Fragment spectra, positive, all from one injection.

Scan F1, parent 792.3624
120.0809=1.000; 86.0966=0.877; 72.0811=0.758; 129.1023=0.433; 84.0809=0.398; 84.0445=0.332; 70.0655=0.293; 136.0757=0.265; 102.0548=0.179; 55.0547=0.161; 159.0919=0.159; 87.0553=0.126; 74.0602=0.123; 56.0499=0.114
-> Fragments with one fitting formula: 159.0919 C10H11N2+, 136.0757 C8H10NO+, 129.1023 C6H13N2O+, 120.0809 C8H10N+, 102.0548 C4H8NO2+, 87.0553 C3H7N2O+, 86.0966 C5H12N+, 84.0809 C5H10N+, 84.0445 C4H6NO+, 74.0602 C3H8NO+, 72.0811 C4H10N+, 70.0655 C4H8N+, 56.0499 C3H6N+, 55.0547 C4H7+. Possible markers: 159.0919 (tryptophan immonium), 136.0757 (tyrosine immonium), 120.0809 (phenylalanine immonium). Formula: undetermined. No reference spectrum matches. Retention time: 5.8 min.

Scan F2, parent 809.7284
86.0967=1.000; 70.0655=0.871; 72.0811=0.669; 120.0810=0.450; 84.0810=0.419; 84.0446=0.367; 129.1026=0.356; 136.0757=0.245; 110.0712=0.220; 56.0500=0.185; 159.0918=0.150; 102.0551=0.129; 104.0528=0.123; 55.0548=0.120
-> Fragments with one fitting formula: 159.0918 C10H11N2+, 136.0757 C8H10NO+, 129.1026 C6H13N2O+, 120.0810 C8H10N+, 110.0712 C5H8N3+, 102.0551 C4H8NO2+, 86.0967 C5H12N+, 84.0810 C5H10N+, 84.0446 C4H6NO+, 72.0811 C4H10N+, 70.0655 C4H8N+, 56.0500 C3H6N+, 55.0548 C4H7+. Possible markers: 136.0757 (tyrosine immonium), 120.0810 (phenylalanine immonium), 110.0712 (histidine immonium). Formula: undetermined. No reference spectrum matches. Retention time: 5.6 min.

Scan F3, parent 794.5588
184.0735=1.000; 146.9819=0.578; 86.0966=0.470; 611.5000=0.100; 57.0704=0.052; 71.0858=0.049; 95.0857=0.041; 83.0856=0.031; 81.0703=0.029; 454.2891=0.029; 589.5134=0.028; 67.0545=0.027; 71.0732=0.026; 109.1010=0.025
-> Fragments with one fitting formula: 86.0966 C5H12N+, 57.0704 C4H9+. Formula: undetermined. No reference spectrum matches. Retention time: 8.4 min.

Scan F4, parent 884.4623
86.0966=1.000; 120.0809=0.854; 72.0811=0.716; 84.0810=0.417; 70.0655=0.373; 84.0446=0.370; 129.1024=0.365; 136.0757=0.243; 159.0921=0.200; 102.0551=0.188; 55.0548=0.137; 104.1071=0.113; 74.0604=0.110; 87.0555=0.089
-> Fragments with one fitting formula: 159.0921 C10H11N2+, 136.0757 C8H10NO+, 129.1024 C6H13N2O+, 120.0809 C8H10N+, 104.1071 C5H14NO+, 102.0551 C4H8NO2+, 87.0555 C3H7N2O+, 86.0966 C5H12N+, 84.0810 C5H10N+, 84.0446 C4H6NO+, 74.0604 C3H8NO+, 72.0811 C4H10N+, 70.0655 C4H8N+, 55.0548 C4H7+. Possible markers: 159.0921 (tryptophan immonium), 136.0757 (tyrosine immonium), 120.0809 (phenylalanine immonium). Formula: undetermined. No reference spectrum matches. Retention time: 6.0 min.

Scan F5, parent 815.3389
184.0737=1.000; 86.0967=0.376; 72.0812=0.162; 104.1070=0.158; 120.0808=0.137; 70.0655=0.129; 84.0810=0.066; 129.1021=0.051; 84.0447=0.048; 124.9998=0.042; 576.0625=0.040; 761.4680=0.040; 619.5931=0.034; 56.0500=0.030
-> Fragments with one fitting formula: 120.0808 C8H10N+, 104.1070 C5H14NO+, 86.0967 C5H12N+, 84.0810 C5H10N+, 72.0812 C4H10N+, 70.0655 C4H8N+. Possible markers: 104.1070 (choline). Formula: undetermined. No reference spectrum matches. Retention time: 6.4 min.
